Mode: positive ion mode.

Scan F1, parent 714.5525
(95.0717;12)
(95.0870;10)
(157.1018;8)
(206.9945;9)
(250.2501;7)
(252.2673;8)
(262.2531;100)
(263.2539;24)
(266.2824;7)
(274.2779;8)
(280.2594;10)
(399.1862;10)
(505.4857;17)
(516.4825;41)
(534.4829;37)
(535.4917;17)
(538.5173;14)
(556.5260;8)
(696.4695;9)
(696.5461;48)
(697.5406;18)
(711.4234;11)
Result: Ion C40H76NO9+, likely [M+H]+ of C40H75NO9; structure open. Retention time: 8.3 min.

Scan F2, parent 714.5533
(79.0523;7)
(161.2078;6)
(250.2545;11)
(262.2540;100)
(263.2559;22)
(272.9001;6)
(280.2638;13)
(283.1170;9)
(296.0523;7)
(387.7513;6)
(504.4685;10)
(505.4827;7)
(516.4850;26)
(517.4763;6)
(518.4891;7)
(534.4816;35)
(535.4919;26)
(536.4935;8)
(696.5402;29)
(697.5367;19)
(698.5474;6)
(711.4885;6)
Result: The ion is C40H76NO9+. Retention time: 8.2 min.

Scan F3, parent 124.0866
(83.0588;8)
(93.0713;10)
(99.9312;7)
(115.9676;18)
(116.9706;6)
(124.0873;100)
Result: The ion is C6H10N3+. This scan alone may not settle the call. Retention time: 8.3 min.

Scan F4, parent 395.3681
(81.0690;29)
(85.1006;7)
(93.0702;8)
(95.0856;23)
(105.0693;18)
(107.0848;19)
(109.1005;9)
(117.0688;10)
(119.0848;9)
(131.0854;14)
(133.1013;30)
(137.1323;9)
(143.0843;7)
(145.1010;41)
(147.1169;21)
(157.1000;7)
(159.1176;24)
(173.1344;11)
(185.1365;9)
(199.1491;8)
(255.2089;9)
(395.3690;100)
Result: Tentative composition C29H47+. Likely class: Steroids and steroid derivatives. Retention time: 8.1 min.
Peak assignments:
- 395.3690: C29H47+ precursor
- 199.1491: C15H19+
- 159.1176: C12H15+
- 147.1169: C11H15+
- 145.1010: C11H13+
- 137.1323: C10H17+
- 133.1013: C10H13+
- 131.0854: C10H11+
- 119.0848: C9H11+
- 109.1005: C8H13+
- 107.0848: C8H11+
- 105.0693: C8H9+
- 95.0856: C7H11+
- 93.0702: C7H9+
- 85.1006: C6H13+
- 81.0690: C6H9+
Ranked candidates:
- 0.19 Ikshusterol, CCC(CCC(C)C1CCC2C3C(O)C=C4CC(O)CCC4(C)C3CCC12C)C(C)C as [M+H-2H2O]+
- 0.04 Stigmast-4-ene-3,6-diol, CCC(CCC(C)C1CCC2C3CC(O)C4=CC(O)CCC4(C)C3CCC12C)C(C)C as [M+H-2H2O]+
- 0.04 CCC(CCC(C)C1CCC2C3C=CC4=CC=CCC4(C)C3CCC12C)C(C)C as [M+H]+
- 0.73 other

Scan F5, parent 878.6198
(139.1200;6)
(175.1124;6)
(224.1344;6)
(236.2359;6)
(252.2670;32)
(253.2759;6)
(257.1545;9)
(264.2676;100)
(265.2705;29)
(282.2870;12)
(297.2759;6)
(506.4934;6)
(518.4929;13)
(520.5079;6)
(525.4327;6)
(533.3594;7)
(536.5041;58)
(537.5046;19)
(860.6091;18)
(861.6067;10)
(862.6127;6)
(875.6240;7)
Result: A weak lead: Hex2Cer 34:1;O3, C46H87NO14, [M+H]+. Retention time: 8.2 min.
Peak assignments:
- 860.6091: C46H86NO13+
- 536.5041: C34H66NO3+
- 520.5079: C34H66NO2+
- 518.4929: C34H64NO2+
- 506.4934: C33H64NO2+
- 264.2676: C18H34N+
- 257.1545: C17H21O2+
- 175.1124: C12H15O+

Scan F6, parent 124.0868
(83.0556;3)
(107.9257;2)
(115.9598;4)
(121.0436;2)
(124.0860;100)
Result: The ion is C6H10N3+. This scan alone may not settle the call. Retention time: 8.3 min.

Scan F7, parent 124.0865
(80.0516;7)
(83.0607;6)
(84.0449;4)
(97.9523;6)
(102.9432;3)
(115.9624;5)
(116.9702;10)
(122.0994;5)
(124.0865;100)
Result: Tentative composition C6H10N3+. This scan alone may not settle the call. Retention time: 8.2 min.

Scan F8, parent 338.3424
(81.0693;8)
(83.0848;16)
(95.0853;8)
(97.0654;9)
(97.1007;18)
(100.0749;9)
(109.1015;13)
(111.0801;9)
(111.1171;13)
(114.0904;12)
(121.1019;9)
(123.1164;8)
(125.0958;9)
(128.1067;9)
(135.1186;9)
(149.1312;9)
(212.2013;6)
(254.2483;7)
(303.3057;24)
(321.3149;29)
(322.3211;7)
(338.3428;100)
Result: A weak lead: FA 22:1 amide, C22H43NO, [M+H]+. Retention time: 8.1 min.
Peak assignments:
- 338.3428: C22H44NO+ precursor
- 321.3149: C22H41O+
- 254.2483: C16H32NO+
- 212.2013: C13H26NO+
- 128.1067: C7H14NO+
- 125.0958: C8H13O+
- 123.1164: C9H15+
- 121.1019: C9H13+
- 114.0904: C6H12NO+
- 111.1171: C8H15+
- 111.0801: C7H11O+
- 109.1015: C8H13+
- 100.0749: C5H10NO+
- 97.1007: C7H13+
- 97.0654: C6H9O+
- 95.0853: C7H11+
- 83.0848: C6H11+
- 81.0693: C6H9+

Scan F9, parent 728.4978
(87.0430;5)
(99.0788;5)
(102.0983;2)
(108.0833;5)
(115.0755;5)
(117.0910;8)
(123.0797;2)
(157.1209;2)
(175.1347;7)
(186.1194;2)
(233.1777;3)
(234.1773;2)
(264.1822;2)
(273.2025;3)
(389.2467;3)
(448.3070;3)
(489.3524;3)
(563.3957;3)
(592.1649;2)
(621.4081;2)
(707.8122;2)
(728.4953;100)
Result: Low-mass fragments fit 117.0910 C6H13O2+, 115.0755 C6H11O2+. Retention time: 8.0 min.

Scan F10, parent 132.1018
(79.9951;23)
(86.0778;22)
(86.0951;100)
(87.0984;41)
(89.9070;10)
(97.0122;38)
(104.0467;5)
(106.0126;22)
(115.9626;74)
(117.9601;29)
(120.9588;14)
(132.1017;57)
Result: The ion is C6H14NO2+. This scan alone may not settle the call. Some main peaks are unassigned, so the spectrum may be mixed. Retention time: 8.1 min.

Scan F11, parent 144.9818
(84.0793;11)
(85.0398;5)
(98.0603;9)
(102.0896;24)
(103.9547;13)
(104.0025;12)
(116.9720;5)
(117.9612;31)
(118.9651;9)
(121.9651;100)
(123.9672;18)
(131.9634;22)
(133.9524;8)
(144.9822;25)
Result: Reads as inorganic or metal-containing ion. Retention time: 8.3 min.

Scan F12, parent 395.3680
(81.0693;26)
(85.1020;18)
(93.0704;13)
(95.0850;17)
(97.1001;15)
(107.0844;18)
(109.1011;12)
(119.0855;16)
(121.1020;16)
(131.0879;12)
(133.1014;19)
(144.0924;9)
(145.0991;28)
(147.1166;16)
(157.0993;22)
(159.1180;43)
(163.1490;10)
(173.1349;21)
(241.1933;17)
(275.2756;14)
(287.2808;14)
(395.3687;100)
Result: Tentative composition C29H47+. This scan alone may not settle the call. Retention time: 8.0 min.

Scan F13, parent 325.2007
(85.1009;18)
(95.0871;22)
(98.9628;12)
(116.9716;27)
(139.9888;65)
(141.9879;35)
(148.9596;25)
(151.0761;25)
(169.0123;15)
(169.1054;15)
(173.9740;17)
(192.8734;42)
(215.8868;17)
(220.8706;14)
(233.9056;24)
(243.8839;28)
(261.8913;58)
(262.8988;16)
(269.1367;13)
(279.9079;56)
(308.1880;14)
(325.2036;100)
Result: Mass differences fit C4H8 to 269.1367. Low-mass fragments fit 85.1009 C6H13+. Retention time: 8.3 min.

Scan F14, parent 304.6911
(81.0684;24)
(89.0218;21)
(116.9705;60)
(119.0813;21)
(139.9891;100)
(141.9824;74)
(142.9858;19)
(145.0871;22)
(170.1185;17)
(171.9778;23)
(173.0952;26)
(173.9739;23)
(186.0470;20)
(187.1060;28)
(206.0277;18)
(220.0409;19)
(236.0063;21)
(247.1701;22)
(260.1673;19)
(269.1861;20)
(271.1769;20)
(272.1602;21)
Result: No annotation. Retention time: 8.3 min.

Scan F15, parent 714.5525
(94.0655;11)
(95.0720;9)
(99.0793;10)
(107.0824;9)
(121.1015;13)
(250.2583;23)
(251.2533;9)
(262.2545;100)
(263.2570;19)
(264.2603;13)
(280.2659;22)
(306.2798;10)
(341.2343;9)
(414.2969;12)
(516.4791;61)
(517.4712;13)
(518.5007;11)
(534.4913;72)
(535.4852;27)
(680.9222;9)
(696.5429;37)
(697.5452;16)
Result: The ion is C40H76NO9+. Retention time: 8.2 min.

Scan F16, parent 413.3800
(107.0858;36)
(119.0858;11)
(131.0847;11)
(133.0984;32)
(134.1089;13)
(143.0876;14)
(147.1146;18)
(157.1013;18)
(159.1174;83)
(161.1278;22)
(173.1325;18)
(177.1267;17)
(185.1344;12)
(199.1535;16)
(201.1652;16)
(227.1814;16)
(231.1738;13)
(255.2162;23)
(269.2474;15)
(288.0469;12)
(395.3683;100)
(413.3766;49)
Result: The ion is C29H49O+. This scan alone may not settle the call. Retention time: 8.1 min.
Peak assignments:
- 413.3766: C29H49O+ precursor
- 395.3683: C29H47+
- 231.1738: C16H23O+
- 177.1267: C12H17O+
- 173.1325: C13H17+
- 159.1174: C12H15+
- 157.1013: C12H13+
- 134.1089: C10H14+•
- 131.0847: C10H11+
- 119.0858: C9H11+
- 107.0858: C8H11+
Ranked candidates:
- 0.08 Ikshusterol, CCC(CCC(C)C1CCC2C3C(O)C=C4CC(O)CCC4(C)C3CCC12C)C(C)C as [M+H-H2O]+
- 0.07 CC(C)CCCC(C)C1CCC2C3CC45C(=O)C(C)CC4CCC5(C)C3CCC12C as [M+H]+
- 0.85 other

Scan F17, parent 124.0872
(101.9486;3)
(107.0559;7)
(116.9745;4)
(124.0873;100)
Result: Tentative composition C6H10N3+. Retention time: 8.2 min.

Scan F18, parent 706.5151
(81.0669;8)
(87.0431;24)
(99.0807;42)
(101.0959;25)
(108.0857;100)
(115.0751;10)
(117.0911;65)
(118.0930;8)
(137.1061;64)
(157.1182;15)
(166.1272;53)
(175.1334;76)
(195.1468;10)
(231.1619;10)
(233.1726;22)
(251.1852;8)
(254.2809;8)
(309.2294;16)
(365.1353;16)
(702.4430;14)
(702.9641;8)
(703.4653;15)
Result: Low-mass fragments fit 117.0911 C6H13O2+, 115.0751 C6H11O2+, 101.0959 C6H13O+, 99.0807 C6H11O+. Retention time: 8.0 min.

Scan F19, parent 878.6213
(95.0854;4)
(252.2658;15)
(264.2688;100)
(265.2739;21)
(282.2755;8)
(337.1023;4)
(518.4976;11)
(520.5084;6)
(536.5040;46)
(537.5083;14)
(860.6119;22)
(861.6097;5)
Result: A weak lead: Hex2Cer 34:1;O3, C46H87NO14, [M+H]+. Retention time: 8.2 min.
Peak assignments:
- 860.6119: C46H86NO13+
- 536.5040: C34H66NO3+
- 520.5084: C34H66NO2+
- 264.2688: C18H34N+
- 95.0854: C7H11+

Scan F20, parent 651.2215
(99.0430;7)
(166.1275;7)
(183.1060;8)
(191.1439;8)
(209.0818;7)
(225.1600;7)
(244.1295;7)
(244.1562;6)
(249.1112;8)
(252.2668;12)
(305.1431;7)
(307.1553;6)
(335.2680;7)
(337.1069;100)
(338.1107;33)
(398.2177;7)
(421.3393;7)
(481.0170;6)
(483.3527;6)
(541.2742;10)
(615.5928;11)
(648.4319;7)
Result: Tentative composition C36H36NaO10+. Retention time: 8.3 min.
Peak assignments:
- 337.1069: C20H17O5+
- 249.1112: C14H17O4+
- 209.0818: C11H13O4+
- 191.1439: C13H19O+

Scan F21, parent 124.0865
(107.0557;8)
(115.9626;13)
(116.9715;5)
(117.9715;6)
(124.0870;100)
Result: Tentative composition C6H10N3+. This scan alone may not settle the call. Retention time: 8.1 min.

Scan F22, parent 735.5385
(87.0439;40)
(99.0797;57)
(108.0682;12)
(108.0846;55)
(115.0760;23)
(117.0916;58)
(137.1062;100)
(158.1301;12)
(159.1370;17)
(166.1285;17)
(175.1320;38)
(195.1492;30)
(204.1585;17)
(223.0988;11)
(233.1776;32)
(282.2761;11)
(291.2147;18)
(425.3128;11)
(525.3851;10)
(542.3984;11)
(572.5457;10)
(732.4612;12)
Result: Low-mass fragments fit 87.0439 C4H7O2+. Retention time: 8.2 min.

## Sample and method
Organism or sample type: Homo sapiens
Instrument: maXis
Study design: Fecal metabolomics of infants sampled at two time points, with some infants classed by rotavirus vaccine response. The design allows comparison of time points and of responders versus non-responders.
Run details: material: stool; recent antibiotic use: <1 week; extract: ethanol extraction
Study: CMI - UVA Fecal Metabolomics 10.11.2018
Tags: CMI, GNPS, Fecal, Metabolomics
